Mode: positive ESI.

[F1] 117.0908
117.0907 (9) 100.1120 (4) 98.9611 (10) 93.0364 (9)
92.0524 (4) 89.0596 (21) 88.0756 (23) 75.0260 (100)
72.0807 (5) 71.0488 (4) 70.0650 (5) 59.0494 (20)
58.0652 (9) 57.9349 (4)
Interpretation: Ion formula probably C6H13O2+. Much of the strong signal is not assigned to this ion. tR 2.6 min.

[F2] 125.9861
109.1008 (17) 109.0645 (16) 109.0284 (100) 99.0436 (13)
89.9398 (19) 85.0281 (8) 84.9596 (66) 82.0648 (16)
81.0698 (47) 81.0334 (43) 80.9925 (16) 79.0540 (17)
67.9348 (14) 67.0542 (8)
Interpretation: Not annotated. tR 2.5 min.

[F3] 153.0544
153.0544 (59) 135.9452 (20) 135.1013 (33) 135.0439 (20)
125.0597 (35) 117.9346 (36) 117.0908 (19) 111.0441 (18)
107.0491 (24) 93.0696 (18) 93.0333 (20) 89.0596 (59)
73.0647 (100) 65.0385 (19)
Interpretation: C8H9O3+; most likely C8H8O3 as [M+H]+. No structure assigned. tR 2.6 min.

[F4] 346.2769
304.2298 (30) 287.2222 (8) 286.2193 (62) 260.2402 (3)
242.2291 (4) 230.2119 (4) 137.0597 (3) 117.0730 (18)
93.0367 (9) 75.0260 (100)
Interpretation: Losses from the precursor: C3H6 to 304.2298. Ranked ion formulas (unconfirmed): C19H40NO2S+ 0.25. tR 2.7 min.

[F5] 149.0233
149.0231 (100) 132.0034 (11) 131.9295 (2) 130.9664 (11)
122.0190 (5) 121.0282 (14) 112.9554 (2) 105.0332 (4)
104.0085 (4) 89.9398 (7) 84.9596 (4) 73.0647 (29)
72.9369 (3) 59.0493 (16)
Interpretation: Ion formula probably C8H5O3+. This ion alone may not settle the call. tR 2.8 min.

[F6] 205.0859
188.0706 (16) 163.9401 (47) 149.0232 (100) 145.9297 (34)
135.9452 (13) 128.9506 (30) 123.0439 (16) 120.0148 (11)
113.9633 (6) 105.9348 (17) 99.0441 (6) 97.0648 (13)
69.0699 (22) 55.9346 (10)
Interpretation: Ion formula probably C12H13O3+. Much of the strong signal is not assigned to this ion. tR 2.7 min.

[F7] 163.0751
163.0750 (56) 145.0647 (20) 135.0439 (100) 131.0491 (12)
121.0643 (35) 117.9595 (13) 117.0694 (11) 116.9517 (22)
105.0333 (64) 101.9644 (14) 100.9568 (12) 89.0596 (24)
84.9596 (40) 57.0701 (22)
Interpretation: C10H11O2+; most likely C10H10O2 as [M+H]+. No structure assigned. (p = 0.79). tR 2.8 min.
Peaks:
  105.0333 C7H5O+ loss of C3H6O
  117.0694 C9H9+ loss of CH2O2
  121.0643 C8H9O+ loss of C2H2O
  131.0491 C9H7O+ loss of CH4O
  135.0439 C8H7O2+ loss of C2H4
  145.0647 C10H9O+ loss of H2O
  163.0750 C10H11O2+ precursor
Chance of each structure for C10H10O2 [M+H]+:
  Benzoylacetone, CC(=O)CC(=O)c1ccccc1: 0.07
  bicyclo[2.2.2]octa-2,5-diene-2,3-dicarbaldehyde, O=CC1=C(C=O)C2C=CC1CC2: 0.05
  5-methylidene-3,4a-dihydro-2H-chromen-4-one, C=C1C=CC=C2OCCC(=O)C12: 0.04
  none of these: 0.84

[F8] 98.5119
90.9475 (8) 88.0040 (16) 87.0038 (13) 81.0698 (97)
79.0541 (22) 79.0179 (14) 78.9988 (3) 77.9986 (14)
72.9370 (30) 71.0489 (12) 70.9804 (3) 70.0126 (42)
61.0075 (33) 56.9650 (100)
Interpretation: No confident match or formula. tR 2.7 min.

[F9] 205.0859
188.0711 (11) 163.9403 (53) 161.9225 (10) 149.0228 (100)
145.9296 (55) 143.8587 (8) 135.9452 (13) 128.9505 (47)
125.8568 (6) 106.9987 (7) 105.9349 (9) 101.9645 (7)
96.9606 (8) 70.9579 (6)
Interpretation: Ion formula probably C12H13O3+. Much of the strong signal is not assigned to this ion. tR 2.9 min.

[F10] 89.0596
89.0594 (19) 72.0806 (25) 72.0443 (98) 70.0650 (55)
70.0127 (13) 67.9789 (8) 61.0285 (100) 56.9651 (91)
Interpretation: Losses from the precursor: C2H4 to 61.0285. Low-mass fragments fit 61.0285 C2H5O2+. tR 2.7 min.

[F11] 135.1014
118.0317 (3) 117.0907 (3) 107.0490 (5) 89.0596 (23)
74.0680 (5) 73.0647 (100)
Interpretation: [M+H]+ of C6H14O3, probably 2-(2-Ethoxyethoxy)ethanol, CCOCCOCCO. Class: Organooxygen compounds. (p = 0.80). tR 2.7 min.
Peaks:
  73.0647 C4H9O+ (piece *CCOCC)
  89.0596 C4H9O2+ loss of C2H6O
Chance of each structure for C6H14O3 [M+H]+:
  2-(2-Ethoxyethoxy)ethanol, CCOCCOCCO: 0.80
  none of these: 0.20

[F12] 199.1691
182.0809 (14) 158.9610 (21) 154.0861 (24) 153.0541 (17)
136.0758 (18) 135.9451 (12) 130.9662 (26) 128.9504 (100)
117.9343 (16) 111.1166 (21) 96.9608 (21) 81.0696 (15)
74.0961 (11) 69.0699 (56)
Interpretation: C12H23O2+; most likely C12H22O2 as [M+H]+. No structure assigned. Much of the strong signal is not assigned to this ion. tR 2.5 min.

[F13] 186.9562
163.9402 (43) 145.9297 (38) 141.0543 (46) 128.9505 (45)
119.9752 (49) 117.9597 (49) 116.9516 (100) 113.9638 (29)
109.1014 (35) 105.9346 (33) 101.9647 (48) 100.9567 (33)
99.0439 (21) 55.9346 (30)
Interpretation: Reads as inorganic or metal-containing ion. (p = 0.80). tR 2.7 min.

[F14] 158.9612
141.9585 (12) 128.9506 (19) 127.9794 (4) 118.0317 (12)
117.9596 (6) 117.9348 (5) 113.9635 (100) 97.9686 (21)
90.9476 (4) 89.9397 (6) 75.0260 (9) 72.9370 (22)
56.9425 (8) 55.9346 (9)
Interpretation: Reads as inorganic or metal-containing ion. (p = 0.80). tR 2.7 min.

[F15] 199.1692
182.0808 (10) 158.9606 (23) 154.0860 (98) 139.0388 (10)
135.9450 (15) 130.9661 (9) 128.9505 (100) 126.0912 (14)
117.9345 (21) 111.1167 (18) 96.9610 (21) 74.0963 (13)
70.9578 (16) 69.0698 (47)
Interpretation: C12H23O2+; most likely C12H22O2 as [M+H]+. No structure assigned. Much of the strong signal is not assigned to this ion. tR 2.9 min.

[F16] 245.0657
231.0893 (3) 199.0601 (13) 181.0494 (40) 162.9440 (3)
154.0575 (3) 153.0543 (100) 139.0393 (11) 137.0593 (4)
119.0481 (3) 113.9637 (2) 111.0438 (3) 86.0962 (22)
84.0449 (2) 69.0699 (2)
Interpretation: Losses from the precursor: CH2O2 to 199.0601, CH2O2 + H2O to 181.0494. Low-mass fragments fit 153.0543 C8H9O3+, 139.0393 C7H7O3+. tR 2.5 min.

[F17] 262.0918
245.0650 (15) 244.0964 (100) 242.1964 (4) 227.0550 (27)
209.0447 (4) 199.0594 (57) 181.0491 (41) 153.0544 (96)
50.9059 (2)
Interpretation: C10H16NO7+; most likely C10H12O7 as [M+NH4]+. No structure assigned. (p = 0.95). tR 2.6 min.
Peaks:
  153.0544 C8H9O3+
  181.0491 C9H9O4+ loss of CH7NO3
  199.0594 C9H11O5+ loss of CH5NO2
  227.0550 C10H11O6+ loss of H2O + NH3
  245.0650 C10H13O7+ loss of NH3

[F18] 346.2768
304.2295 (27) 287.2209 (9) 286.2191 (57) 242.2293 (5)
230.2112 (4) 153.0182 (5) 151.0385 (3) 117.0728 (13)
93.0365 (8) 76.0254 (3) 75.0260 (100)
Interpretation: Losses from the precursor: C3H6 to 304.2295. Ranked ion formulas (unconfirmed): C19H40NO2S+ 0.67. Top candidate: [M+H]+ of C19H39NO2S. If C19H40NO2S+: assigned ions: 304.2295 C16H34NO2S+, 286.2191 C16H32NOS+, 230.2112 C13H28NO2+, 117.0728 C6H13S+, 93.0365 C3H9OS+, 75.0260 C3H7S+. tR 2.5 min.

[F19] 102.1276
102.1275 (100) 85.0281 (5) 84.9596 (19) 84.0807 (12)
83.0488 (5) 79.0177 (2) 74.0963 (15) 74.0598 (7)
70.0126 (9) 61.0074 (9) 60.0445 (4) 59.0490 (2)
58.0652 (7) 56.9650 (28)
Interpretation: The ion is C6H16N+. tR 2.8 min.

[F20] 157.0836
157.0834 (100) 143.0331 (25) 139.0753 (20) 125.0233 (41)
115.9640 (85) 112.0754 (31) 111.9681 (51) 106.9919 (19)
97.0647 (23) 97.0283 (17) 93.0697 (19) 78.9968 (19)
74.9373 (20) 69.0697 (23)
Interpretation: Ion formula probably C6H14NaO3+. A better scan would help confirm this. Much of the strong signal is not assigned to this ion. tR 2.7 min.

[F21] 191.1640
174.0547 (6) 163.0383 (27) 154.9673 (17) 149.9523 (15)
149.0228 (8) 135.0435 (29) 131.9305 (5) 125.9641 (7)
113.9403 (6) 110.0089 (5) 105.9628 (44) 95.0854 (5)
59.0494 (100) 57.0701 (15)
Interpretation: C10H23O3+; most likely C10H22O3 as [M+H]+. No structure assigned. tR 2.6 min.

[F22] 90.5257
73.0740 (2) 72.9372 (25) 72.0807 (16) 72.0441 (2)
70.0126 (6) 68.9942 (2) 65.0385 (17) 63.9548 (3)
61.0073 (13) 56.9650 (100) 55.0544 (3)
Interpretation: Not annotated. tR 2.6 min.

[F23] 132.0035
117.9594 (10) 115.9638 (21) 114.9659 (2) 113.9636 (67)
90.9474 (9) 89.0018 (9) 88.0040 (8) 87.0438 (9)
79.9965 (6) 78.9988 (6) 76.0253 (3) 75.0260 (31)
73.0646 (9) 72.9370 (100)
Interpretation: Unknown. tR 2.8 min.

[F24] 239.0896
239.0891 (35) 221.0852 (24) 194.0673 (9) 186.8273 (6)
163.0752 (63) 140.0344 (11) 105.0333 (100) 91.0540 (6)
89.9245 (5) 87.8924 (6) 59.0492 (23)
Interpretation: Low-mass fragments fit 91.0540 C7H7+, 59.0492 C3H7O+. tR 2.8 min.

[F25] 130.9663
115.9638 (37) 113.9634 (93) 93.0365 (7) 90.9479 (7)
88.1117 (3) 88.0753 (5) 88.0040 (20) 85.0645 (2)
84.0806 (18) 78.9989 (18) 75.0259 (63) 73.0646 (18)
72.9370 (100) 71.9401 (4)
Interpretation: Likely iron adduct ion: FeC2H5NO2+. (p = 0.97). tR 2.8 min.

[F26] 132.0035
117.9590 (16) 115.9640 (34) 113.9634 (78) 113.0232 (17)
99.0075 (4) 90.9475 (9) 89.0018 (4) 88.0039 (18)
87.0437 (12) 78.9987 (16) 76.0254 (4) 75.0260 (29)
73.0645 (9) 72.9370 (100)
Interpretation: Unassigned. tR 2.5 min.

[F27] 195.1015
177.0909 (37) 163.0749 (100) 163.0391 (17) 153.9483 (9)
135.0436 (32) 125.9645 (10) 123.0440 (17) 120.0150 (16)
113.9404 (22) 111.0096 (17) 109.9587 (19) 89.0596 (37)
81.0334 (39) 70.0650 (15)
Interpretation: Losses from the precursor: H2O to 177.0909, CH4O to 163.0749. Low-mass fragments fit 123.0440 C7H7O2+, 89.0596 C4H9O2+, 81.0334 C5H5O+, 70.0650 C4H8N+. Commonly read as 89.0596 (polyethylene glycol unit), 70.0650 (proline immonium), though other structures fit. tR 2.5 min.

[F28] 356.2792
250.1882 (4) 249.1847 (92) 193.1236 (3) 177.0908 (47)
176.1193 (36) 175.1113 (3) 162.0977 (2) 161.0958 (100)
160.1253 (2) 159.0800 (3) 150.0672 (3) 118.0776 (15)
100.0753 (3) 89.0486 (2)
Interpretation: [M+NH4]+ of C20H34O4; best candidate, uncertain: 1,4-bis(2-tert-butylperoxypropan-2-yl)benzene, CC(C)(C)OOC(C)(C)c1ccc(C(C)(C)OOC(C)(C)C)cc1. (p = 0.57). tR 2.7 min.
Peaks:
  118.0776 C9H10+•
  161.0958 C11H13O+
  176.1193 C12H16O+•
  177.0908 C11H13O2+
Chance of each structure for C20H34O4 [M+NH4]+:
  1,4-bis(2-tert-butylperoxypropan-2-yl)benzene, CC(C)(C)OOC(C)(C)c1ccc(C(C)(C)OOC(C)(C)C)cc1: 0.57
  none of these: 0.43

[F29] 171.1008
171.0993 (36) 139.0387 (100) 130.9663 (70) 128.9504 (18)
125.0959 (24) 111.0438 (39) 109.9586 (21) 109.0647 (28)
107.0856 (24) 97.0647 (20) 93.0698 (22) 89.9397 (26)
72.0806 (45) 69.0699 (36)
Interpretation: C9H15O3+; most likely C9H14O3 as [M+H]+. No structure assigned. tR 2.5 min.

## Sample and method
Listed for the study as a whole: Aspergillaceae sp., Meruliaceae sp.
Instrument: Q Exactive Plus
Material: unwetted wood shavings
Extract: 50/50 methanol/water
Data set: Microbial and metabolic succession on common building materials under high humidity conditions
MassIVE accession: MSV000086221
